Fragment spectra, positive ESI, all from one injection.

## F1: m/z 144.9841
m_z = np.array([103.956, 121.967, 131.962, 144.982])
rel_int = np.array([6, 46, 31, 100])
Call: Best ion formula, uncertain: C5H2N2NaS+. A better scan would help confirm this. RT 9.6 min.

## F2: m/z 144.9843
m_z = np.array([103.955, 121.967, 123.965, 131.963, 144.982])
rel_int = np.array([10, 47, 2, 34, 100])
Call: Best ion formula, uncertain: C5H2N2NaS+. A better scan would help confirm this. RT 9.0 min.

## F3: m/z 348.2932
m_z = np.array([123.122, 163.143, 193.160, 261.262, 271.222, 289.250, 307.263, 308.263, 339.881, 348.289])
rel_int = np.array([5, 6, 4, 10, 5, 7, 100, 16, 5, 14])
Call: Ranked ion formulas (unconfirmed): C22H38NO2+ 0.23. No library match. RT 7.6 min.

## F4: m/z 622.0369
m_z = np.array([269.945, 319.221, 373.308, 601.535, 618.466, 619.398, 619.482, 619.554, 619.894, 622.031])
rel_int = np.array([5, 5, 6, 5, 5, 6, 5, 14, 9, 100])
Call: No confident formula. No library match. RT 7.7 min.

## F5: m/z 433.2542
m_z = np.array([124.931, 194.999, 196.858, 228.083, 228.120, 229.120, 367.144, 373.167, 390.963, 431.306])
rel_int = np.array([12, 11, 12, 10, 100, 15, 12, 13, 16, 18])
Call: Likely Dexpanthenol, CC(C)(CO)C(O)C(=O)NCCCO (C9H19NO4, [2M+Na]+). This ion alone may not settle the call. RT 9.2 min.
Fragment ions: 228.120: C9H19NNaO4+; 228.083: C8H15NNaO5+

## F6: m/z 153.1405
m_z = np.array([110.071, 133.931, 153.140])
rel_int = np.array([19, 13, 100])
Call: Ion formula C9H17N2+; adduct and structure open. A better scan would help confirm this. RT 9.0 min.

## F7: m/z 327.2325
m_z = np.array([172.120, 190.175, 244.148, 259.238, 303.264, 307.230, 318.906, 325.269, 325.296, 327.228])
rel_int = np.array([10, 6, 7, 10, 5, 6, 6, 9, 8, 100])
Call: Best ion formula, uncertain: C20H32NaO2+. This ion alone may not settle the call. RT 7.5 min.

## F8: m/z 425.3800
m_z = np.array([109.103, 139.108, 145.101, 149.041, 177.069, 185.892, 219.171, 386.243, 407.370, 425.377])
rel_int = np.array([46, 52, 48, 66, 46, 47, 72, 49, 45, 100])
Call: Ion formula C30H49O+; adduct and structure open. A better scan would help confirm this. RT 8.2 min.

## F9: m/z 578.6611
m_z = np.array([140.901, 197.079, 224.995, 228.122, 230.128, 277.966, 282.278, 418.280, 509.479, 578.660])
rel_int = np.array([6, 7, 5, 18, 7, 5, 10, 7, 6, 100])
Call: Best ion formula, uncertain: C40H84N+. A better scan would help confirm this. RT 9.3 min.

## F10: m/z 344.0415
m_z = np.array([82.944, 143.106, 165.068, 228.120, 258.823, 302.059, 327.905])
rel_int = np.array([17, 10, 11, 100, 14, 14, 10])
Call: Ranked ion formulas (unconfirmed): C18H16BrFN+ 0.16. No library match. RT 9.0 min.

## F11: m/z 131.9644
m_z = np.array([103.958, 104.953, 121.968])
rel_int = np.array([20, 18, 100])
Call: Likely inorganic or metal-containing ion. A better scan would help confirm this. RT 9.6 min.

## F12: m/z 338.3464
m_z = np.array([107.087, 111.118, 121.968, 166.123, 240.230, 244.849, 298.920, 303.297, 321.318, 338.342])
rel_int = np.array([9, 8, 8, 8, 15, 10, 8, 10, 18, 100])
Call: Mass differences fit NH3 to 321.318. Fragments with one fitting formula: 111.118 C8H15+, 107.087 C8H11+. No confident formula. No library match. RT 9.0 min.

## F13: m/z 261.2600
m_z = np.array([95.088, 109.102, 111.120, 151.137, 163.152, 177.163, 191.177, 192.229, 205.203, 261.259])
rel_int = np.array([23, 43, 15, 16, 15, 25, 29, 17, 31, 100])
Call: Ion formula C19H33+; adduct and structure open. A better scan would help confirm this. Some main peaks are unassigned, so the spectrum may be mixed. RT 7.6 min.

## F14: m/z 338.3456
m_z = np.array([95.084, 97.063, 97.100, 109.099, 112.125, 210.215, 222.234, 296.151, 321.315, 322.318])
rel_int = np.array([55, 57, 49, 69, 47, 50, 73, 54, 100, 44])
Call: Best ion formula, uncertain: C22H44NO+. A better scan would help confirm this. RT 9.0 min.

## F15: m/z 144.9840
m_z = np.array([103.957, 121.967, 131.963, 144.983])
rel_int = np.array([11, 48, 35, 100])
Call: Reads as chromium adduct ion (CrC2H7NO3+). RT 10.0 min.

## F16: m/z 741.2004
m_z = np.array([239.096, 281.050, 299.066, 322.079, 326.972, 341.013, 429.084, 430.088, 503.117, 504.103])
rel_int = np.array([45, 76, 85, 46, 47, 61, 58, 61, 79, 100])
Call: Likely siloxane background ion. A better scan would help confirm this. RT 9.1 min.

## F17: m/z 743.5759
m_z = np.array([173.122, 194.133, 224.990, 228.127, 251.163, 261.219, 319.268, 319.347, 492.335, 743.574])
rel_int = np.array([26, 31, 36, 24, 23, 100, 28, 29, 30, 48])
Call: No confident formula. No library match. RT 8.8 min.

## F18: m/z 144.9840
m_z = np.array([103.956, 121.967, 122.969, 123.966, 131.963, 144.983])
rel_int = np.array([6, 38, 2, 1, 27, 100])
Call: Best ion formula, uncertain: C5H2N2NaS+. A better scan would help confirm this. RT 8.5 min.

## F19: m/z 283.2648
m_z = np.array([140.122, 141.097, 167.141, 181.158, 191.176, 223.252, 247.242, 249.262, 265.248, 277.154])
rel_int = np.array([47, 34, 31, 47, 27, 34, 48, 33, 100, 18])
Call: Ion formula C18H35O2+; adduct and structure open. A better scan would help confirm this. Some main peaks are unassigned, so the spectrum may be mixed. RT 7.8 min.

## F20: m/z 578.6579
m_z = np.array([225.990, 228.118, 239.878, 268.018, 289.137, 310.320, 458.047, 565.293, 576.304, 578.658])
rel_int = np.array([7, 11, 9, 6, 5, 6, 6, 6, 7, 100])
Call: Best ion formula, uncertain: C40H84N+. A better scan would help confirm this. RT 9.3 min.

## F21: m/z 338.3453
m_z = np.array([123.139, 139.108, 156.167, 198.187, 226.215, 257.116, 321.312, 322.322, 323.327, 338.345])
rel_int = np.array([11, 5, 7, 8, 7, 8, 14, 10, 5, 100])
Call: Best ion formula, uncertain: C22H44NO+. A better scan would help confirm this. RT 9.3 min.

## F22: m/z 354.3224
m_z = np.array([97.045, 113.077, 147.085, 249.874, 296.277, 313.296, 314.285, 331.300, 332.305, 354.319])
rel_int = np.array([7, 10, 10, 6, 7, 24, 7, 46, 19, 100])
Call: No confident formula. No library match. RT 8.3 min.

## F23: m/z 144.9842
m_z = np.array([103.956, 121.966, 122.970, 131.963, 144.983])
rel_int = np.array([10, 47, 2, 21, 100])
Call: Reads as chromium adduct ion (CrC2H7NO3+). RT 9.6 min.

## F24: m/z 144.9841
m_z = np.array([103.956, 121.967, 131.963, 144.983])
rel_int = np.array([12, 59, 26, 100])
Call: Reads as chromium adduct ion (CrC2H7NO3+). RT 9.6 min.

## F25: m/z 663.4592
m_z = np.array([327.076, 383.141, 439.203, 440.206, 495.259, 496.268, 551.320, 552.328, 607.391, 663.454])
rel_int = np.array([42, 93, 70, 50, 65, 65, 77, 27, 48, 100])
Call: Likely Tris(2,4-di-tert-butylphenyl)phosphate, CC(C)(C)c1ccc(OP(=O)(Oc2ccc(C(C)(C)C)cc2C(C)(C)C)Oc2ccc(C(C)(C)C)cc2C(C)(C)C)c(C(C)(C)C)c1 (C42H63O4P, [M+H]+). Class: Organic phosphoric acids and derivatives. RT 9.4 min.
Chance of each structure for C42H63O4P [M+H]+: Tris(2,4-di-tert-butylphenyl)phosphate, CC(C)(C)c1ccc(OP(=O)(Oc2ccc(C(C)(C)C)cc2C(C)(C)C)Oc2ccc(C(C)(C)C)cc2C(C)(C)C)c(C(C)(C)C)c1 (0.82); none of these (0.18)
Fragment ions: 663.454: C42H64O4P+ precursor; 607.391: C38H56O4P+ loss of C4H8; 439.203: C26H32O4P+; 383.141: C22H24O4P+; 327.076: C18H16O4P+

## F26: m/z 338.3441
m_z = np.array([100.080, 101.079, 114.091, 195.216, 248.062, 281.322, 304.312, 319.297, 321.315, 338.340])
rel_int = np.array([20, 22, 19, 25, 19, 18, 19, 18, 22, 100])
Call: Best ion formula, uncertain: C22H44NO+. A better scan would help confirm this. RT 9.4 min.

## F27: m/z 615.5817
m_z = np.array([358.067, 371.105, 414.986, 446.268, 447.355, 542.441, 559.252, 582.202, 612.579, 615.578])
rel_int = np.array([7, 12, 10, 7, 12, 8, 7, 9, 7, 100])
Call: Best ion formula, uncertain: C38H76N2NaO2+. This ion alone may not settle the call. RT 9.3 min.

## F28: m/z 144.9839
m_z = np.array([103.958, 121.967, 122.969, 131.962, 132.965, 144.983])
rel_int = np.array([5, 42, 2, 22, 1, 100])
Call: Reads as chromium adduct ion (CrC2H7NO3+). RT 9.1 min.

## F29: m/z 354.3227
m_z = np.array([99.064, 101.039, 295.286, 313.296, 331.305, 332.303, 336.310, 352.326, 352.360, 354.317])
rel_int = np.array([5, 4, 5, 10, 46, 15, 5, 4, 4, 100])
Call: Mass differences fit H2O to 336.310. No confident formula. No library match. RT 8.3 min.

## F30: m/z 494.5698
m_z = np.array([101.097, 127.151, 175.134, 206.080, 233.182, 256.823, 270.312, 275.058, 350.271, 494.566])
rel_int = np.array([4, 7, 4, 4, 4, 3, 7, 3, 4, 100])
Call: Best ion formula, uncertain: C34H72N+. A better scan would help confirm this. RT 7.8 min.

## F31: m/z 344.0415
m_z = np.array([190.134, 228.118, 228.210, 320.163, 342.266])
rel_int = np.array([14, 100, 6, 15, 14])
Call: Ranked ion formulas (unconfirmed): C18H16BrFN+ 0.50; C15H17BrF2NO+ 0.50. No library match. RT 9.3 min.

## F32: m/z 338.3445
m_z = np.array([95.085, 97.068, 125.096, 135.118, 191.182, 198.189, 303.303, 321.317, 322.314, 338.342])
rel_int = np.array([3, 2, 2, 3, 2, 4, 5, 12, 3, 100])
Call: Best ion formula, uncertain: C22H44NO+. RT 8.4 min.
Fragment ions: 338.342: C22H44NO+ precursor; 322.314: C21H40NO+ loss of CH4; 321.317: C22H41O+ loss of NH3; 303.303: C22H39+ loss of H2O + NH3; 135.118: C10H15+; 125.096: C8H13O+; 95.085: C7H11+

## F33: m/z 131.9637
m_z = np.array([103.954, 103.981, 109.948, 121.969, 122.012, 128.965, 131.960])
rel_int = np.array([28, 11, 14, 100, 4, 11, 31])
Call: Likely inorganic or metal-containing ion. A better scan would help confirm this. RT 9.8 min.

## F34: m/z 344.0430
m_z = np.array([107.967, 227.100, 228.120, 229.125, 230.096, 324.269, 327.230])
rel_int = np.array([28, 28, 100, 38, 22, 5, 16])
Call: Ranked ion formulas (unconfirmed): C18H16BrFN+ 0.16. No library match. RT 9.8 min.

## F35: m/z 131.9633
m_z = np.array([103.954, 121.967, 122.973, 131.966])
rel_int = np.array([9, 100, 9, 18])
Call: Likely inorganic or metal-containing ion. RT 9.2 min.

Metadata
Organism or sample type: Homo sapiens
Mass spectrometer: maXis
Study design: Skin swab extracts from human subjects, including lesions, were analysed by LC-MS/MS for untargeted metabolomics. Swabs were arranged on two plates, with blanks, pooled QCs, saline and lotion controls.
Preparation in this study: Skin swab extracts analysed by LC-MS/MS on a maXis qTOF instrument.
Material: skin swab extract
Project: skin swabs
Tags: skin swabs, lesions
Accession: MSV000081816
